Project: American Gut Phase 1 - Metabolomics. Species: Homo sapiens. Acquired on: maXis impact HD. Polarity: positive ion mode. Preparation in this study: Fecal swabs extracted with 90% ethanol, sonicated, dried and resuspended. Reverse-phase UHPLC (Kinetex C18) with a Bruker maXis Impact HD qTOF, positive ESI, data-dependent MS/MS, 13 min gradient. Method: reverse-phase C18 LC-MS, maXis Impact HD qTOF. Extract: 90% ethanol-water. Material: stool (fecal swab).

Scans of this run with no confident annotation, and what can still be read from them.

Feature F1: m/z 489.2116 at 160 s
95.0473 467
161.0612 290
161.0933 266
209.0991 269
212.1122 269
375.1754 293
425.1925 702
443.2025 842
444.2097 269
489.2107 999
Unknown.

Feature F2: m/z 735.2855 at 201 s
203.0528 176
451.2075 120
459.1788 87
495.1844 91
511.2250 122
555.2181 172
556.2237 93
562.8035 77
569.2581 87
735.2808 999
Tentative composition C34H48NaO16+.
Assigned peaks: 203.0528 C6H12NaO6+; 451.2075 C25H32NaO6+; 511.2250 C18H39O16+; 555.2181 C28H36NaO10+; 556.2237 C28H37NaO10+•; 735.2808 C34H48NaO16+ precursor

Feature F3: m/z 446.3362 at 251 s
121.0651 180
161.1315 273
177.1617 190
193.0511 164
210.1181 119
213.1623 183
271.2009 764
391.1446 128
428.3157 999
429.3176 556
By mass alone: 161.1315 C12H17+, 121.0651 C8H9O+.

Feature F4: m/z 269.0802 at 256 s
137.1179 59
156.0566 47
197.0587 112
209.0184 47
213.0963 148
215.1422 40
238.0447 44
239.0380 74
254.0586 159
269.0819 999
C16H13O4+; most likely C16H12O4 as [M+H]+. No structure assigned.

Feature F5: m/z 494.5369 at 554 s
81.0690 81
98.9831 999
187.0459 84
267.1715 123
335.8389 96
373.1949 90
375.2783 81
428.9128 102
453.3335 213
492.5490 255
By mass alone: 81.0690 C6H9+.

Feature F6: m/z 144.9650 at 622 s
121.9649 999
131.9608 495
Reads as inorganic or metal-containing ion.

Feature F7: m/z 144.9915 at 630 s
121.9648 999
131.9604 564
Reads as inorganic or metal-containing ion.
